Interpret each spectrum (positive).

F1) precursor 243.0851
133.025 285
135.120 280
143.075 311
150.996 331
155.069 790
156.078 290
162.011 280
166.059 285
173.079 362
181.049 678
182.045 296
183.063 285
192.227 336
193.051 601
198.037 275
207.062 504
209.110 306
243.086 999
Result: Best ion formula, uncertain: C11H15O6+. This scan alone may not settle the call. Some main peaks are unassigned, so the spectrum may be mixed. RT = 2.2 min

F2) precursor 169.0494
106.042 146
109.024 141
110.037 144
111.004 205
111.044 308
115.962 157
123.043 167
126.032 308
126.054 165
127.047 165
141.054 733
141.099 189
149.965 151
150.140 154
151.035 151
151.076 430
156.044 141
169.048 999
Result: Losses from the precursor: CO to 141.054, CH2O2 to 123.043. RT = 2.3 min

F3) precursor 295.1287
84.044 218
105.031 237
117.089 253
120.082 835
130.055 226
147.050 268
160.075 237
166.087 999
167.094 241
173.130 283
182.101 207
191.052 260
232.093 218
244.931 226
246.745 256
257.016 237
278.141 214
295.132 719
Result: [M+H]+ of C14H18N2O5; best candidate, uncertain: Glutamylphenylalanine, NC(CCC(=O)NC(Cc1ccccc1)C(=O)O)C(=O)O. Some main peaks are unassigned, so the spectrum may be mixed. RT = 2.3 min

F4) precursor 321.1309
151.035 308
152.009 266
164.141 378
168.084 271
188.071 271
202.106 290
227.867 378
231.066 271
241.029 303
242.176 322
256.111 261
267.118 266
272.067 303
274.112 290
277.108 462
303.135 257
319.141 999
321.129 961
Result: Best ion formula, uncertain: C12H26KO7+. This ion alone may not settle the call. Some main peaks are unassigned, so the spectrum may be mixed. RT = 2.4 min

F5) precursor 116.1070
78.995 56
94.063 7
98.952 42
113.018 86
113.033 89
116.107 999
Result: Best ion formula, uncertain: C6H14NO+. RT = 2.7 min

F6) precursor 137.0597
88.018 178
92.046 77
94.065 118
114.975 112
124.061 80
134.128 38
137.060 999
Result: Best ion formula, uncertain: C8H9O2+. This scan alone may not settle the call. RT = 2.5 min

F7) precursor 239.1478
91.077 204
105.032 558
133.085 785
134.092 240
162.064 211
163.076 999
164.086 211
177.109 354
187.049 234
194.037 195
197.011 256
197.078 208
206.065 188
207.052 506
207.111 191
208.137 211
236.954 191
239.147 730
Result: Unassigned. RT = 2.3 min

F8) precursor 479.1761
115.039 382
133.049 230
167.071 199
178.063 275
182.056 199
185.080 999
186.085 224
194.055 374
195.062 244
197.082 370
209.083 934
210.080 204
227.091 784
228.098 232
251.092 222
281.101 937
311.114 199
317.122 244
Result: Likely Kelampayoside A, COc1cc(OC2OC(COC3OCC(O)(CO)C3O)C(O)C(O)C2O)cc(OC)c1OC or a close isomer (C20H30O13, [M+H]+). (p = 0.86). RT = 2.5 min.
Structure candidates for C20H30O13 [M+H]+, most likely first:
- Kelampayoside A, COc1cc(OC2OC(COC3OCC(O)(CO)C3O)C(O)C(O)C2O)cc(OC)c1OC, p=0.23
- COc1cc(OC2OC(COC3OCC(O)C(O)C3O)C(O)C(O)C2O)cc(OC)c1OC, p=0.03
- none of these, p=0.74
Fragment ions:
- 115.039 = C5H7O3+
- 133.049 = C5H9O4+
- 167.071 = C9H11O3+
- 185.080 = C9H13O4+
- 197.082 = C10H13O4+
- 227.091 = C11H15O5+
- 251.092 = C13H15O5+
- 281.101 = C14H17O6+
- 311.114 = C15H19O7+
- 317.122 = C14H21O8+

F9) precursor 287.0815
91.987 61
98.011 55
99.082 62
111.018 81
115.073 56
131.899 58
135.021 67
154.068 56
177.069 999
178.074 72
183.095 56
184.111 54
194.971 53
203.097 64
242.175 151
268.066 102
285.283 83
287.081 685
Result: [M+H]+ of C9H20O6P2; best candidate, uncertain: CCC1(COP(C)(=O)OC)COP(C)(=O)OC1. (p = 0.58). RT = 2.6 min.
Structure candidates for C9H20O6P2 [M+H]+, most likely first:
- CCC1(COP(C)(=O)OC)COP(C)(=O)OC1, p=0.58
- none of these, p=0.42
Fragment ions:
- 135.021 = C4H8O3P+
- 177.069 = C7H14O3P+
- 203.097 = C6H21O3P2+
- 287.081 = precursor

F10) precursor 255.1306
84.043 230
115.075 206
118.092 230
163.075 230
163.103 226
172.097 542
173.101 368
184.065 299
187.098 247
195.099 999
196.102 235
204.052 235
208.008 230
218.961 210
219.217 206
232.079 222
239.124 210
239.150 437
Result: Unknown. RT = 2.8 min

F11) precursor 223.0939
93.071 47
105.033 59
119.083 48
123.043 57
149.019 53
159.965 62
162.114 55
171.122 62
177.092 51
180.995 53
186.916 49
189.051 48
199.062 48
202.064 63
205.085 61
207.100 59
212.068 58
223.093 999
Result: Best ion formula, uncertain: C10H16NaO4+. This ion alone may not settle the call. RT = 2.3 min

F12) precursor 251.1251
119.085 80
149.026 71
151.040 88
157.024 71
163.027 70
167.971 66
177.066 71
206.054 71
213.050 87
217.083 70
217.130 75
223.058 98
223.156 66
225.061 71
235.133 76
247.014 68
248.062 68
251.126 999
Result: Best ion formula, uncertain: C12H20NaO4+. This ion alone may not settle the call. RT = 2.6 min

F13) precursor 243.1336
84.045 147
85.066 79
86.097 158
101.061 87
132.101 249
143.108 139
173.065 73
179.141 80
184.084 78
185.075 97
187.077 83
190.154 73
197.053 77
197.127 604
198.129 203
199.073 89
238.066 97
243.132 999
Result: Best ion formula, uncertain: C11H19N2O4+. Class: Carboxylic acids and derivatives. (p = 0.57). RT = 2.6 min.
Structure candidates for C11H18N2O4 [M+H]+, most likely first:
- Pyroglutamylleucine, CC(C)CC(NC(=O)C1CCC(=O)N1)C(=O)O, p=0.38
- none of these, p=0.62
Fragment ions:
- 84.045 = C4H6NO+
- 86.097 = C5H12N+
- 101.061 = C5H9O2+
- 132.101 = C6H14NO2+
- 143.108 = C8H15O2+
- 197.127 = C10H17N2O2+
- 199.073 = C8H11N2O4+
- 243.132 = precursor

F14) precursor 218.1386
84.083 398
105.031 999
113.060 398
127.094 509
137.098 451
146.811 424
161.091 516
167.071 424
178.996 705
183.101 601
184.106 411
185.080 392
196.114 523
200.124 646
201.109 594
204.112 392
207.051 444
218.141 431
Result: Best ion formula, uncertain: C10H20NO4+. Some main peaks are unassigned, so the spectrum may be mixed. RT = 2.4 min

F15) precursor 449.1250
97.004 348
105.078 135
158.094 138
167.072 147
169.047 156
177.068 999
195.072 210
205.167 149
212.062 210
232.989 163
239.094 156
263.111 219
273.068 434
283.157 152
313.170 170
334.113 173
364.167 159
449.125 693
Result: [M+H]+ of C15H31O9P3; best candidate, uncertain: CCC1(COP(C)(=O)OCC2(CC)COP(C)(=O)OC2)COP(C)(=O)OC1. This scan alone may not settle the call. (p = 0.50). RT = 3.0 min.
Structure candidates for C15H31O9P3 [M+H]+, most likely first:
- CCC1(COP(C)(=O)OCC2(CC)COP(C)(=O)OC2)COP(C)(=O)OC1, p=0.50
- none of these, p=0.50
Fragment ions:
- 97.004 = CH6O3P+
- 167.072 = C9H11O3+
- 177.068 = C7H14O3P+
- 239.094 = C9H21O3P2+
- 263.111 = C8H26O3P3+
- 273.068 = C8H19O6P2+
- 283.157 = C12H29O3P2+
- 313.170 = C13H31O4P2+
- 449.125 = precursor

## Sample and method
Organism or sample type: Homo sapiens
Acquired on: maXis (Bruker Daltonics maXis series)
Study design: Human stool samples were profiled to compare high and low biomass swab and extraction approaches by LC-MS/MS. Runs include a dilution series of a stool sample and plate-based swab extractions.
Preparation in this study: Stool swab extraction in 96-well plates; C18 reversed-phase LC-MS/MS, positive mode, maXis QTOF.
Run details: material: human stool
Dataset: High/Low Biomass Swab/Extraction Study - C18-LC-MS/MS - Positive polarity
Keywords: HighBiomass, LowBiomass
MassIVE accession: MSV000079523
